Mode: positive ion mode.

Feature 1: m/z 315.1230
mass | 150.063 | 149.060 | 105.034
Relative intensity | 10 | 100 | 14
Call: [M+H]+ of C18H18O5, probably Diethylene glycol dibenzoate, O=C(OCCOCCOC(=O)c1ccccc1)c1ccccc1. (p = 0.83). Observed at 3.0 min.
Annotated peaks: 105.034: C7H5O+ benzoyl | 149.060: C9H9O2+ (*CCOC(=O)c1ccccc1)
Structure candidates for C18H18O5 [M+H]+, most likely first: Diethylene glycol dibenzoate, O=C(OCCOCCOC(=O)c1ccccc1)c1ccccc1 (83%) | something else (17%)

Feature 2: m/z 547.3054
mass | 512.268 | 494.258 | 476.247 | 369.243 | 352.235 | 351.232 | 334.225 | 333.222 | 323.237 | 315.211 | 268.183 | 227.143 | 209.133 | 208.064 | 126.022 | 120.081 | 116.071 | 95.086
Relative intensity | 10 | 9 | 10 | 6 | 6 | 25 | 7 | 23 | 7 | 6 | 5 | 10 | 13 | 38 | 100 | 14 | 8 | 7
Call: Best ion formula, uncertain: C26H47N2O8S+. (p = 0.54). Observed at 3.0 min.
Annotated peaks: 95.086: C7H11+ | 116.071: C5H10NO2+ | 120.081: C8H10N+ | 126.022: C2H8NO3S+ | 208.064: C7H14NO4S+ | 227.143: C16H19O+ | 315.211: C16H31N2O2S+ | 476.247: C26H38NO5S+ (loss of H9NO3) | 494.258: C26H40NO6S+ (loss of 2 H2O + NH3) | 512.268: C26H42NO7S+ (loss of H2O + NH3)
Structure candidates for C26H43NO8S [M+NH4]+, most likely first: CC(C=CC(=O)NCCS(=O)(=O)O)C1CCC2C3C(O)C(O)C4CC(O)CCC4(C)C3CC(O)C12C (14%) | something else (86%)

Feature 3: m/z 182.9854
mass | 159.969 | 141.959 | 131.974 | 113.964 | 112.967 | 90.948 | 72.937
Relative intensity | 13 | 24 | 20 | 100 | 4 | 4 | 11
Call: Reads as inorganic or metal-containing ion. (p = 0.80). Observed at 3.0 min.

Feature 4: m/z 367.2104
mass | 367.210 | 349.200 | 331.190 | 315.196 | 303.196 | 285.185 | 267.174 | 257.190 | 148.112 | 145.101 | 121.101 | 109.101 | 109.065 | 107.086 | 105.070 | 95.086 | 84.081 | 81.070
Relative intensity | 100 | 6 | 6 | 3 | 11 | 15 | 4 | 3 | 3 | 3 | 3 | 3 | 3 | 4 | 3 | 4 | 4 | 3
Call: Mass differences fit H2O to 349.200, 2 H2O to 331.190. Fragments with one fitting formula: 148.112 C10H14N+, 145.101 C11H13+, 109.101 C8H13+, 109.065 C7H9O+, 107.086 C8H11+, 105.070 C8H9+, 95.086 C7H11+, 84.081 C5H10N+, 81.070 C6H9+. No formula scored well. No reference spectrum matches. Observed at 3.0 min.

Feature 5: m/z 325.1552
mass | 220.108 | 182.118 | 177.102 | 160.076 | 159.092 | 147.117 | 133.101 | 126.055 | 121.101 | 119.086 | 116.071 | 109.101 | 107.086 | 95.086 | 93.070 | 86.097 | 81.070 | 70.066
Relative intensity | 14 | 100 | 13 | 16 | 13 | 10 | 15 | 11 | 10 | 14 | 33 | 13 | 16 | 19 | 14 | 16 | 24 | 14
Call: Tentatively O=C(CCc1ccc(O)cc1)NCCc1c[nH]c2ccc(O)cc12 (C19H20N2O3, [M+H]+). Likely class: Indoles and derivatives. (p = 0.52). Observed at 3.0 min.
Annotated peaks: 70.066: C4H8N+ | 81.070: C6H9+ | 86.097: C5H12N+ | 93.070: C7H9+ | 95.086: C7H11+ | 107.086: C8H11+ | 109.101: C8H13+ | 116.071: C5H10NO2+ | 119.086: C9H11+ | 126.055: C6H8NO2+ | 133.101: C10H13+ | 147.117: C11H15+ | 159.092: C10H11N2+ | 160.076: C10H10NO+ | 177.102: C10H13N2O+ | 182.118: C10H16NO2+
Structure candidates for C19H20N2O3 [M+H]+, most likely first: O=C(CCc1ccc(O)cc1)NCCc1c[nH]c2ccc(O)cc12 (52%) | something else (48%)

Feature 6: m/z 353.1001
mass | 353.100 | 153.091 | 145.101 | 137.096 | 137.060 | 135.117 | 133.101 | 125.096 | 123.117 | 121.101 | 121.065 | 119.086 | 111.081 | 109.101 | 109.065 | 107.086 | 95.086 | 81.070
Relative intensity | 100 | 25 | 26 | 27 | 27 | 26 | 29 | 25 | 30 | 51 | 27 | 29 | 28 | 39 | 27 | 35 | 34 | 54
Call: Fragments with one fitting formula: 153.091 C9H13O2+, 145.101 C11H13+, 137.096 C9H13O+, 137.060 C8H9O2+, 135.117 C10H15+, 133.101 C10H13+, 125.096 C8H13O+, 123.117 C9H15+, 121.065 C8H9O+, 119.086 C9H11+, 111.081 C7H11O+, 109.101 C8H13+, 109.065 C7H9O+, 107.086 C8H11+, 95.086 C7H11+, 81.070 C6H9+. No formula scored well. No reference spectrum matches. Observed at 3.0 min.

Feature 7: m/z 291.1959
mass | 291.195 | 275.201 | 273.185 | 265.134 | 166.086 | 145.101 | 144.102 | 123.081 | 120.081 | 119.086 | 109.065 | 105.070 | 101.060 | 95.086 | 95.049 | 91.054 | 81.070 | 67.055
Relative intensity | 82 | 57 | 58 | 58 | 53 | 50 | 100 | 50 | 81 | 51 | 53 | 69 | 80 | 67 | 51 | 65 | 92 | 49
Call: Mass differences fit H2O to 273.185. Fragments with one fitting formula: 145.101 C11H13+, 123.081 C8H11O+, 119.086 C9H11+, 109.065 C7H9O+, 105.070 C8H9+, 101.060 C5H9O2+, 95.086 C7H11+, 95.049 C6H7O+, 91.054 C7H7+, 81.070 C6H9+, 67.055 C5H7+. No formula scored well. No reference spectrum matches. Observed at 3.1 min.

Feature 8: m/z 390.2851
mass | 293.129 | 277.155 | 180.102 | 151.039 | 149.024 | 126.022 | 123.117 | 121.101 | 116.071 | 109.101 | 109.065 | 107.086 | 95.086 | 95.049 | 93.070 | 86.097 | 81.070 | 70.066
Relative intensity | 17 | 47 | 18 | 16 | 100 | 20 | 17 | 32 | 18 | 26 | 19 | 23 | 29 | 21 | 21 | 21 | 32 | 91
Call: Best ion formula, uncertain: C20H40NO6+. (p = 0.78). Observed at 3.1 min.
Annotated peaks: 81.070: C6H9+ | 93.070: C7H9+ | 95.049: C6H7O+ | 95.086: C7H11+ | 107.086: C8H11+ | 109.065: C7H9O+ | 109.101: C8H13+ | 123.117: C9H15+ | 149.024: C8H5O3+ | 151.039: C8H7O3+ | 180.102: C10H14NO2+

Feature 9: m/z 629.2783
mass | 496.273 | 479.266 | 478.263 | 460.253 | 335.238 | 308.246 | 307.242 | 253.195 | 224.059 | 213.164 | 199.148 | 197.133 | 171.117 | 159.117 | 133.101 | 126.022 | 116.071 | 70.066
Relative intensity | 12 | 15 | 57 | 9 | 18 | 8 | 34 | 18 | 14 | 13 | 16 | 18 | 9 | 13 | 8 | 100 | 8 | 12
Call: C26H49N2O11S2+; most likely C26H45NO11S2 as [M+NH4]+. No structure assigned. Likely class: Steroids and steroid derivatives. (p = 0.87). Observed at 3.1 min.
Annotated peaks: 70.066: C4H8N+ | 116.071: C5H10NO2+ | 126.022: C2H8NO3S+ | 133.101: C10H13+ | 159.117: C12H15+ | 171.117: C13H15+ | 197.133: C15H17+ | 199.148: C15H19+ | 213.164: C16H21+ | 224.059: C7H14NO5S+ | 253.195: C19H25+

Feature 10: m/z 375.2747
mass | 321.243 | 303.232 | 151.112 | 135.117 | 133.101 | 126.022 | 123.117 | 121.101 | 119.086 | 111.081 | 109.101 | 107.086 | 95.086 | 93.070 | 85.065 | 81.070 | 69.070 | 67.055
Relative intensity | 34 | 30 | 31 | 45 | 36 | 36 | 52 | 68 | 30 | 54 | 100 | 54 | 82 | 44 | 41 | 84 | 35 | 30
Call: Mass differences fit 3 H2O to 321.243. Fragments with one fitting formula: 151.112 C10H15O+, 135.117 C10H15+, 133.101 C10H13+, 123.117 C9H15+, 119.086 C9H11+, 111.081 C7H11O+, 109.101 C8H13+, 107.086 C8H11+, 95.086 C7H11+, 93.070 C7H9+, 85.065 C5H9O+, 81.070 C6H9+, 69.070 C5H9+, 67.055 C5H7+. No formula scored well. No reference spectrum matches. Observed at 3.1 min.

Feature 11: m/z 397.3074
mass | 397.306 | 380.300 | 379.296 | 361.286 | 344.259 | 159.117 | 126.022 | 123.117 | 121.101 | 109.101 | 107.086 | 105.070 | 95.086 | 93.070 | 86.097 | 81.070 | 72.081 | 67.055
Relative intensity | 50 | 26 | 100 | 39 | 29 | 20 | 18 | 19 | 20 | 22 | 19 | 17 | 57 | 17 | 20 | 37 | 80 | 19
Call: C22H41N2O4+; most likely C22H40N2O4 as [M+H]+. No structure assigned. (p = 0.82). Observed at 3.1 min.
Annotated peaks: 67.055: C5H7+ | 72.081: C4H10N+ | 81.070: C6H9+ | 86.097: C5H12N+ | 93.070: C7H9+ | 95.086: C7H11+ | 105.070: C8H9+ | 107.086: C8H11+ | 109.101: C8H13+ | 123.117: C9H15+ | 159.117: C12H15+ | 344.259: C22H34NO2+ (loss of 2 H2O + NH3) | 361.286: C22H37N2O2+ (loss of 2 H2O) | 379.296: C22H39N2O3+ (loss of H2O) | 397.306: C22H41N2O4+ precursor

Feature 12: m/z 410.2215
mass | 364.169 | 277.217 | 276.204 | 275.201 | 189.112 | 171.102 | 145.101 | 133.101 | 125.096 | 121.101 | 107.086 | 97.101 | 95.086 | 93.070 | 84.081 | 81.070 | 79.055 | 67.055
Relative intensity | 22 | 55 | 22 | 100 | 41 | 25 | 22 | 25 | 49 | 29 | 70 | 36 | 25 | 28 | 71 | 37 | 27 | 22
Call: Fragments with one fitting formula: 171.102 C9H15O3+, 145.101 C11H13+, 133.101 C10H13+, 125.096 C8H13O+, 107.086 C8H11+, 97.101 C7H13+, 95.086 C7H11+, 93.070 C7H9+, 84.081 C5H10N+, 81.070 C6H9+, 79.055 C6H7+, 67.055 C5H7+. No formula scored well. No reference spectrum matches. Observed at 3.1 min.

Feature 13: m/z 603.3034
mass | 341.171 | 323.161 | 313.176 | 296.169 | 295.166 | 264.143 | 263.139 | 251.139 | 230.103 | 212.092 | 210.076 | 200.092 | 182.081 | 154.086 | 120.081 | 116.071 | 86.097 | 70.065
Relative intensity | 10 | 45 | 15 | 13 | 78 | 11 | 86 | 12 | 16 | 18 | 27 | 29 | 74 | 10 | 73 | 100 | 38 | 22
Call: C30H43N4O9+; most likely C30H42N4O9 as [M+H]+. No structure assigned. Likely class: Carboxylic acids and derivatives. (p = 0.90). Observed at 3.1 min.
Annotated peaks: 70.065: C4H8N+ | 86.097: C5H12N+ | 116.071: C5H10NO2+ | 120.081: C8H10N+ | 154.086: C8H12NO2+ | 182.081: C9H12NO3+ | 200.092: C9H14NO4+ | 210.076: C10H12NO4+ | 212.092: C10H14NO4+ | 230.103: C10H16NO5+ | 251.139: C13H19N2O3+ | 263.139: C14H19N2O3+ | 295.166: C15H23N2O4+ | 313.176: C15H25N2O5+ | 323.161: C16H23N2O5+ | 341.171: C16H25N2O6+

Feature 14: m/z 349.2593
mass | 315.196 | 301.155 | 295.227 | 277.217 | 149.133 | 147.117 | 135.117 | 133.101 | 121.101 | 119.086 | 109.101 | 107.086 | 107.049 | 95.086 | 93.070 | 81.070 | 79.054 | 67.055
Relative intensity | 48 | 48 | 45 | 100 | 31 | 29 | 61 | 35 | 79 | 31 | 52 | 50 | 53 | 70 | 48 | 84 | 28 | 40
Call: Mass differences fit 3 H2O to 295.227. Fragments with one fitting formula: 149.133 C11H17+, 147.117 C11H15+, 135.117 C10H15+, 133.101 C10H13+, 119.086 C9H11+, 109.101 C8H13+, 107.086 C8H11+, 107.049 C7H7O+, 95.086 C7H11+, 93.070 C7H9+, 81.070 C6H9+, 79.054 C6H7+, 67.055 C5H7+. No formula scored well. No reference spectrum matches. Observed at 3.1 min.

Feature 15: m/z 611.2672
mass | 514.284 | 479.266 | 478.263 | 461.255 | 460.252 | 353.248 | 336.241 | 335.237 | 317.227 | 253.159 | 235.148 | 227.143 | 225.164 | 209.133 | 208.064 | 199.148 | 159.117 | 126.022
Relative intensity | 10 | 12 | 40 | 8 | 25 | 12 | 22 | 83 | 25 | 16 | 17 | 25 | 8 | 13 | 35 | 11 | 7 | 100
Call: C26H47N2O10S2+; most likely C26H43NO10S2 as [M+NH4]+. No structure assigned. Likely class: Steroids and steroid derivatives. (p = 0.83). Observed at 3.1 min.
Annotated peaks: 126.022: C2H8NO3S+ | 159.117: C12H15+ | 199.148: C15H19+ | 208.064: C7H14NO4S+ | 225.164: C17H21+ | 227.143: C16H19O+ | 514.284: C26H44NO7S+ (loss of H3NO3S)

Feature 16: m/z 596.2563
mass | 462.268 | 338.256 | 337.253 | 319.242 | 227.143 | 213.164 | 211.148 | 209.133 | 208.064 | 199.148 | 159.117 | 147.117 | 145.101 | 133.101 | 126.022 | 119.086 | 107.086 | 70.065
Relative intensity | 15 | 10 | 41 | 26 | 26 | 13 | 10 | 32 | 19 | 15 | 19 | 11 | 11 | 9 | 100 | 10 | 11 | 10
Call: [M+H]+ of C26H45NO10S2; a weak lead is 3-Sulfocholyltaurine, CC(CCC(=O)NCCS(=O)(=O)O)C1CCC2C3C(O)CC4CC(OS(=O)(=O)O)CCC4(C)C3CC(O)C12C or something close to it. (p = 0.51). Observed at 3.1 min.
Annotated peaks: 70.065: C4H8N+ | 107.086: C8H11+ | 119.086: C9H11+ | 126.022: C2H8NO3S+ | 133.101: C10H13+ | 145.101: C11H13+ | 147.117: C11H15+ | 159.117: C12H15+ | 199.148: C15H19+ | 208.064: C7H14NO4S+ | 209.133: C16H17+ | 211.148: C16H19+ | 213.164: C16H21+ | 227.143: C16H19O+ | 319.242: C24H31+ | 337.253: C24H33O+
Structure candidates for C26H45NO10S2 [M+H]+, most likely first: CC(CCC(=O)NCCS(=O)(=O)O)C1CCC2C3C(OS(=O)(=O)O)CC4CC(O)CCC4(C)C3CC(O)C12C (10%) | 3-Sulfocholyltaurine, CC(CCC(=O)NCCS(=O)(=O)O)C1CCC2C3C(O)CC4CC(OS(=O)(=O)O)CCC4(C)C3CC(O)C12C (7%) | something else (83%)

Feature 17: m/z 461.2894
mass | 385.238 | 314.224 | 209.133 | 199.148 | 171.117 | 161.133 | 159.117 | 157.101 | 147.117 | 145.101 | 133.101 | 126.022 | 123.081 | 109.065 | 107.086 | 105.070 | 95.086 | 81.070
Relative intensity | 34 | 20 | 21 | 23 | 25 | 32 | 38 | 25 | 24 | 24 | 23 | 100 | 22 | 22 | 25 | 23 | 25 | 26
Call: Fragments with one fitting formula: 171.117 C13H15+, 161.133 C12H17+, 159.117 C12H15+, 157.101 C12H13+, 147.117 C11H15+, 145.101 C11H13+, 133.101 C10H13+, 123.081 C8H11O+, 109.065 C7H9O+, 107.086 C8H11+, 105.070 C8H9+, 95.086 C7H11+, 81.070 C6H9+. No formula scored well. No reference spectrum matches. Observed at 3.1 min.

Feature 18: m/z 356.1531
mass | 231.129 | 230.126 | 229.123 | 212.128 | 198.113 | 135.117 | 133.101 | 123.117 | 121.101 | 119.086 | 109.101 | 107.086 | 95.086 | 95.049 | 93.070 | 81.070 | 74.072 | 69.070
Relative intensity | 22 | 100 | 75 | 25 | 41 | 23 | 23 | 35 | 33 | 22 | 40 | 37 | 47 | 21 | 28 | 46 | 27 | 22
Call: Fragments with one fitting formula: 135.117 C10H15+, 133.101 C10H13+, 123.117 C9H15+, 119.086 C9H11+, 109.101 C8H13+, 107.086 C8H11+, 95.086 C7H11+, 95.049 C6H7O+, 93.070 C7H9+, 81.070 C6H9+, 74.072 C2H8N3+, 69.070 C5H9+. No formula scored well. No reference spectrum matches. Observed at 3.1 min.

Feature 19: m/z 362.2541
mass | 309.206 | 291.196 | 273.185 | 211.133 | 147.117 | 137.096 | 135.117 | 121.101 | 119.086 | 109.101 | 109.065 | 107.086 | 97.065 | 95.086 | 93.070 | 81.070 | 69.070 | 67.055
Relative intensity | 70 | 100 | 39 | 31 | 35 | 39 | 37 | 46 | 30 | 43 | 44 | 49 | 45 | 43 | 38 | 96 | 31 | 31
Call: [M+NH4]+ of C18H32O6; a weak lead is delta14-9-PhytoF, CCC(O)C=CC(O)C1CC(O)C(CCCCCCCC(=O)O)O1 or something close to it. (p = 0.58). Observed at 3.2 min.
Annotated peaks: 67.055: C5H7+ | 69.070: C5H9+ | 81.070: C6H9+ | 93.070: C7H9+ | 95.086: C7H11+ | 97.065: C6H9O+ | 107.086: C8H11+ | 109.065: C7H9O+ | 109.101: C8H13+ | 119.086: C9H11+ | 135.117: C10H15+ | 137.096: C9H13O+ | 147.117: C11H15+ | 273.185: C18H25O2+ (loss of H11NO4) | 291.196: C18H27O3+ (loss of H9NO3) | 309.206: C18H29O4+ (loss of 2 H2O + NH3)
Structure candidates for C18H32O6 [M+NH4]+, most likely first: delta14-10-PhytoF, CCC(O)C=CC1OC(C(O)CCCCCCCC(=O)O)CC1O (13%) | delta14-9-PhytoF, CCC(O)C=CC(O)C1CC(O)C(CCCCCCCC(=O)O)O1 (9%) | delta10-13-PhytoF, CCC1OC(C(O)C=CC(O)CCCCCCCC(=O)O)CC1O (4%) | FA 18:2+4O, CCC(O)C1CC(O)C(C=CC(O)CCCCCCCC(=O)O)O1 (4%) | something else (70%)

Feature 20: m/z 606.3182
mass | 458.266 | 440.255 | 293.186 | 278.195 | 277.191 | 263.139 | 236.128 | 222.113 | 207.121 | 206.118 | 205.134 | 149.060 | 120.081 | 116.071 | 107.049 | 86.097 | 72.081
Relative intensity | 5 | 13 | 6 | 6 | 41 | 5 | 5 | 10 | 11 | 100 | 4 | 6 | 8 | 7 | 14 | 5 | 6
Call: Best ion formula, uncertain: C34H44N3O7+. (p = 0.62). Observed at 3.2 min.
Annotated peaks: 72.081: C4H10N+ | 86.097: C5H12N+ | 107.049: C7H7O+ | 116.071: C5H10NO2+ | 120.081: C8H10N+ | 149.060: C9H9O2+ | 205.134: C12H17N2O+ | 206.118: C12H16NO2+ | 222.113: C12H16NO3+ | 236.128: C13H18NO3+ | 263.139: C14H19N2O3+ | 277.191: C16H25N2O2+ | 293.186: C16H25N2O3+ | 440.255: C25H34N3O4+ | 458.266: C25H36N3O5+
Structure candidates for C34H43N3O7 [M+H]+, most likely first: O=C(CCc1ccc(O)cc1)NCCCCN(CCCNC(=O)CCc1ccc(O)cc1)C(=O)CCc1ccc(O)c(O)c1 (in silico) (6%) | O=C(CCc1ccc(O)c(O)c1)NCCCCN(CCCNC(=O)CCc1ccc(O)cc1)C(=O)CCc1ccc(O)cc1 (in silico) (4%) | something else (90%)

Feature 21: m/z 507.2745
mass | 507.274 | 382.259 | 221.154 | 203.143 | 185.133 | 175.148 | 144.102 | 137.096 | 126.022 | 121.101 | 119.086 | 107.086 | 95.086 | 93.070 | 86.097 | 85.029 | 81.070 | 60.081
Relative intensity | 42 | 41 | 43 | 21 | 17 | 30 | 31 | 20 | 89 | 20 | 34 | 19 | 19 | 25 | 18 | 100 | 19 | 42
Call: Best ion formula, uncertain: C23H43N2O8S+. (p = 0.52). Observed at 3.2 min.
Annotated peaks: 60.081: C3H10N+ | 81.070: C6H9+ | 85.029: C4H5O2+ | 86.097: C5H12N+ | 93.070: C7H9+ | 95.086: C7H11+ | 107.086: C8H11+ | 119.086: C9H11+ | 126.022: C2H8NO3S+ | 137.096: C9H13O+ | 144.102: C7H14NO2+ | 175.148: C13H19+ | 185.133: C14H17+ | 203.143: C14H19O+ | 221.154: C14H21O2+ | 382.259: C21H36NO5+ | 507.274: C23H43N2O8S+ precursor

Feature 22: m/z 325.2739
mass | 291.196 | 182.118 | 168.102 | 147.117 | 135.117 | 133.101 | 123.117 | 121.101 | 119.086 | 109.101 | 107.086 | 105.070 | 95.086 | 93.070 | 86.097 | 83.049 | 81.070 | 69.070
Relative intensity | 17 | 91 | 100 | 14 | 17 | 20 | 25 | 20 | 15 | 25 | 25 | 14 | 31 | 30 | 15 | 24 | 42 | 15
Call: Fragments with one fitting formula: 135.117 C10H15+, 123.117 C9H15+, 119.086 C9H11+, 109.101 C8H13+, 107.086 C8H11+, 105.070 C8H9+, 95.086 C7H11+, 93.070 C7H9+, 86.097 C5H12N+, 83.049 C5H7O+, 81.070 C6H9+, 69.070 C5H9+. No formula scored well. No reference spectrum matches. Observed at 3.2 min.

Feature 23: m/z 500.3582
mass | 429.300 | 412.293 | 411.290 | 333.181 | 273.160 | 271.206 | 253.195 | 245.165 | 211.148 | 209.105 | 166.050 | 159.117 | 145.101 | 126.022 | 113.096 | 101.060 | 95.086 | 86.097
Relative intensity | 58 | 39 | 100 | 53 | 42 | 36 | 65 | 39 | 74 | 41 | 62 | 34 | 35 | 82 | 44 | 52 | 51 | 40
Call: Best ion formula, uncertain: C27H50NO7+. (p = 0.78). Observed at 3.2 min.
Annotated peaks: 95.086: C7H11+ | 101.060: C5H9O2+ | 113.096: C7H13O+ | 145.101: C11H13+ | 159.117: C12H15+ | 166.050: C8H8NO3+ | 209.105: C11H15NO3+• | 211.148: C16H19+ | 253.195: C19H25+ | 271.206: C19H27O+ | 411.290: C27H39O3+ (loss of H11NO4) | 429.300: C27H41O4+ (loss of H9NO3)

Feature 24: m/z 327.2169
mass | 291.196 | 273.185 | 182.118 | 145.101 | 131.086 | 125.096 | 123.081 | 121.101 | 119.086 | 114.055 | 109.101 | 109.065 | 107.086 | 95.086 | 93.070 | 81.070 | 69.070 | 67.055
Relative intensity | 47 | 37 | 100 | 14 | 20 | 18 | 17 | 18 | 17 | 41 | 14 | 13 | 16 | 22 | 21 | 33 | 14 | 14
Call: C18H31O5+; most likely C18H30O5 as [M+H]+. No structure assigned. A better scan would help confirm this. (p = 0.75). Observed at 3.2 min.
Annotated peaks: 67.055: C5H7+ | 69.070: C5H9+ | 81.070: C6H9+ | 93.070: C7H9+ | 95.086: C7H11+ | 107.086: C8H11+ | 109.065: C7H9O+ | 109.101: C8H13+ | 119.086: C9H11+ | 123.081: C8H11O+ | 125.096: C8H13O+ | 131.086: C10H11+ | 145.101: C11H13+ | 273.185: C18H25O2+ (loss of 3 H2O) | 291.196: C18H27O3+ (loss of 2 H2O)

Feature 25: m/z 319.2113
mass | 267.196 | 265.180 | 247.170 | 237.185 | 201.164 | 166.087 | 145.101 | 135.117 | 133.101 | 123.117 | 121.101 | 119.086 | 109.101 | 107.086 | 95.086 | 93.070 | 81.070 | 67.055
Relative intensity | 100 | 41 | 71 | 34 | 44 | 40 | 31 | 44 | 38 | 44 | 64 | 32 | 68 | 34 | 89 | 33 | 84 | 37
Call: Mass differences fit 3 H2O to 265.180. Fragments with one fitting formula: 166.087 C9H12NO2+, 123.117 C9H15+, 119.086 C9H11+, 109.101 C8H13+, 107.086 C8H11+, 95.086 C7H11+, 93.070 C7H9+, 81.070 C6H9+, 67.055 C5H7+. No formula scored well. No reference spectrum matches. Observed at 3.2 min.

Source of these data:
Source: Mus musculus
Instrument: Q Exactive
Material: feces
Method: C18 positive mode DDA Q Exactive
Data set: Maternal Infant Mouse Antibiotics
